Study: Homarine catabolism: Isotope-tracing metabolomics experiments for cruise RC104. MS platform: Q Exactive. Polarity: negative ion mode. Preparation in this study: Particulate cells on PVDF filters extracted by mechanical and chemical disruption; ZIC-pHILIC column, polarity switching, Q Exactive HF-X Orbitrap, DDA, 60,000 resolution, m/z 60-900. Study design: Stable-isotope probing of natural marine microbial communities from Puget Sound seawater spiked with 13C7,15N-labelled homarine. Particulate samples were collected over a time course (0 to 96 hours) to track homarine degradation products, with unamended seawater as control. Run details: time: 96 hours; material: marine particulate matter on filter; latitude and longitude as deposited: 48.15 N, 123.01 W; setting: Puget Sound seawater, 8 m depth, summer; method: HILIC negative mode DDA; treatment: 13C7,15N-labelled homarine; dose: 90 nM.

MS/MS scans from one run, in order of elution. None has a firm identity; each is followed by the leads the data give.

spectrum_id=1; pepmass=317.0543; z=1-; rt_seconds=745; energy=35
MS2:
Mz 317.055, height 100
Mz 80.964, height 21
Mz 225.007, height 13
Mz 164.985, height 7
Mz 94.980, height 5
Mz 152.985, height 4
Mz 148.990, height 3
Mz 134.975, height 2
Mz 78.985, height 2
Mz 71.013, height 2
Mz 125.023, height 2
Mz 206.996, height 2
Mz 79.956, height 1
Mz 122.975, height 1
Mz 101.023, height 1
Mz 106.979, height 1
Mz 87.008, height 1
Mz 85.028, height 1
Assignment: Small ions: 125.023 C6H5O3-, 71.013 C3H3O2-. Tentative formulas, best first: C10H13N4O6S- 0.09. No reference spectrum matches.

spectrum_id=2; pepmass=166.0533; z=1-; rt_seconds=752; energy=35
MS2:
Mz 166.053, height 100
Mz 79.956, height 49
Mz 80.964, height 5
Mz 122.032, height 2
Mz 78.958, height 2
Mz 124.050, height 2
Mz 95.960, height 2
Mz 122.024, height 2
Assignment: Tentative formulas, best first: C5H12NO3S- 0.42. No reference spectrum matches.

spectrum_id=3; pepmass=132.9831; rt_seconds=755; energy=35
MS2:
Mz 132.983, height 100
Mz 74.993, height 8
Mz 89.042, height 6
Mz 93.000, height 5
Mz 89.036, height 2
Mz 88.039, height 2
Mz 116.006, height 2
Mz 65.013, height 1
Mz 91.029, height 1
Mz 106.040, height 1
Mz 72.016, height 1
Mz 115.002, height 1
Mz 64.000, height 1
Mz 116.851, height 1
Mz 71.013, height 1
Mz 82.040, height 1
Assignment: Small ions: 71.013 C3H3O2-. No confident formula. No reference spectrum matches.

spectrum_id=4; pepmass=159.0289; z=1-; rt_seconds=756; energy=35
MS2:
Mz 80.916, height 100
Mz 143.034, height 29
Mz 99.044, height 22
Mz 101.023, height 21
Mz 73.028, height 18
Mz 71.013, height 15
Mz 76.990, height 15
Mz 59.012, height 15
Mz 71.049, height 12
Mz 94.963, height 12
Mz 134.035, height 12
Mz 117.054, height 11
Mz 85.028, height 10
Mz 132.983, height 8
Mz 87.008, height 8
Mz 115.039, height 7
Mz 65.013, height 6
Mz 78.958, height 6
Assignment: Best ion formula, uncertain: C6H7O5-. Some main peaks are unassigned, so the spectrum may be mixed. The spectrum may be mixed.

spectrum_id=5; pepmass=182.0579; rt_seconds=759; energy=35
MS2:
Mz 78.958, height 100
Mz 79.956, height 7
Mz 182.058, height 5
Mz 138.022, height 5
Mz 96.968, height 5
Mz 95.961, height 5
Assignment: Likely inorganic or metal-containing ion.

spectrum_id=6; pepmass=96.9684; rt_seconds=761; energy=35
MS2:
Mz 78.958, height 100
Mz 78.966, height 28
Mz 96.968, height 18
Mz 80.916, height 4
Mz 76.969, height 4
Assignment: Likely inorganic or metal-containing ion.

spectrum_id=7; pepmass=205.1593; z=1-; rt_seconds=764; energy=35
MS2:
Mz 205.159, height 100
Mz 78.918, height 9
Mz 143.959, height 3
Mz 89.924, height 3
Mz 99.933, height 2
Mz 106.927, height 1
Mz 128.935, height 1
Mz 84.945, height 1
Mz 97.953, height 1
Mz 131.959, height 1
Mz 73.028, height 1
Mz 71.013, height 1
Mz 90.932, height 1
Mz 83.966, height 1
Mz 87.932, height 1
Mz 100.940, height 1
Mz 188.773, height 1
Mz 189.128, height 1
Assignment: No confident formula. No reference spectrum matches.

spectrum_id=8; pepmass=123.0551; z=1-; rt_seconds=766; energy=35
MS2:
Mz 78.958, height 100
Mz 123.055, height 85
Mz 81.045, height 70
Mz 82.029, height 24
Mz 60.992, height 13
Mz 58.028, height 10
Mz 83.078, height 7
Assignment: Losses from the precursor: C2H2O to 81.045. Small ions: 82.029 C4H4NO-, 81.045 C4H5N2-. No confident formula. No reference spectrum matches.

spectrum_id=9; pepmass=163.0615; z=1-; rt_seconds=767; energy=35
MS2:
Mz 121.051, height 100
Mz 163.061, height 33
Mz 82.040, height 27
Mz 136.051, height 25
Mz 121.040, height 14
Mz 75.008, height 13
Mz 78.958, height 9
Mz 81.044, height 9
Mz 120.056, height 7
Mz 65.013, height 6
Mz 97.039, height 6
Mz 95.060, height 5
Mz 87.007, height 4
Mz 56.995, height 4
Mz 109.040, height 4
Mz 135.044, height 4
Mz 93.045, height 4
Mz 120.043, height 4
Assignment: Best ion formula, uncertain: C7H7N4O-. Another ion of the same compound would help confirm this.
Fragment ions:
163.061 precursor
136.051 C6H6N3O- (HCN lost)
121.051 C5H5N4- (C2H2O lost)
121.040 C6H5N2O- (CH2N2 lost)
120.056 C6H6N3- (HNCO lost)
109.040 C5H5N2O- (C2H2N2 lost)
97.039 C4H5N2O- (C3H2N2 lost)
95.060 C5H7N2- (C2N2O lost)
93.045 C5H5N2- (C2H2N2O lost)
82.040 C3H4N3- (C4H3NO lost)
81.044 C4H5N2- (C3H2N2O lost)
65.013 C3HN2- (C4H6N2O lost)

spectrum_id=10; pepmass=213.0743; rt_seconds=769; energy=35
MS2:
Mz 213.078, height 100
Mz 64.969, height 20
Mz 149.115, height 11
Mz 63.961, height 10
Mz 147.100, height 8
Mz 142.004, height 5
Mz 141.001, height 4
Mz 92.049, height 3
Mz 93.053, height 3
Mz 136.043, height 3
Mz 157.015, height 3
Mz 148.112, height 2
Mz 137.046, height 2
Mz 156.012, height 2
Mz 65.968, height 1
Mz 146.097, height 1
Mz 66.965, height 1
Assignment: Small ions: 92.049 C6H6N-. No confident formula. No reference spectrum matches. The spectrum may be mixed.

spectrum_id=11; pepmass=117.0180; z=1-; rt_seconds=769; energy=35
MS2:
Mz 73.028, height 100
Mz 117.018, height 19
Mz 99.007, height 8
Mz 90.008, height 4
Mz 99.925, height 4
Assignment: Losses from the precursor: CO2 to 73.028. Small ions: 99.007 C4H3O3-, 73.028 C3H5O2-. No confident formula. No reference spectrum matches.

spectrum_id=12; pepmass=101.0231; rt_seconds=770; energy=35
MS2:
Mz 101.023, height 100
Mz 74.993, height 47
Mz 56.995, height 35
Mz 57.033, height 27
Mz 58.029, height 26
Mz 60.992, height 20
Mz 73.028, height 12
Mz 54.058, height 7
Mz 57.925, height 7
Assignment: Ion C4H5O3-, likely [M-H]- of C4H6O3; structure open.

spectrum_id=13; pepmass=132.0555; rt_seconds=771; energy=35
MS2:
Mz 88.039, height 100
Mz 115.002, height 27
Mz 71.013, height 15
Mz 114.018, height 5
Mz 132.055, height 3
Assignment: No confident formula. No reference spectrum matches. The spectrum may be mixed.

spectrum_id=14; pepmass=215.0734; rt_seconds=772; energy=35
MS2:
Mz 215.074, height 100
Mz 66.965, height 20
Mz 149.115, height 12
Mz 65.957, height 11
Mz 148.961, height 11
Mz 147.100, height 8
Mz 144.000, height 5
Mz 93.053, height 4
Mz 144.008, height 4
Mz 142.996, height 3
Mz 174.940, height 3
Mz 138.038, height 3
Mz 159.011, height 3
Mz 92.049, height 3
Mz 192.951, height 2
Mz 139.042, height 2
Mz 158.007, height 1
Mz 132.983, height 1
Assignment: No confident formula. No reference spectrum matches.

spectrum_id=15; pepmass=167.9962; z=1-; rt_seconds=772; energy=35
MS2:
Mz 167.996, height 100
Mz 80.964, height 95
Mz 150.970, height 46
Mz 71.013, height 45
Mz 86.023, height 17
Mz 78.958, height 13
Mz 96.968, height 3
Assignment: [M-H]- of C3H7NO5S, probably cysteic acid, NC(CS(=O)(=O)O)C(=O)O.
Structure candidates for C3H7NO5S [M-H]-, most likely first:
cysteic acid, NC(CS(=O)(=O)O)C(=O)O (80%)
something else (20%)
Fragment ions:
167.996 precursor
150.970 C3H3O5S- (NH3 lost)
86.023 C3H4NO2- (H2O3S lost)
80.964 HO3S- (C3H5NO2 lost)
71.013 C3H3O2- (H3NO3S lost)
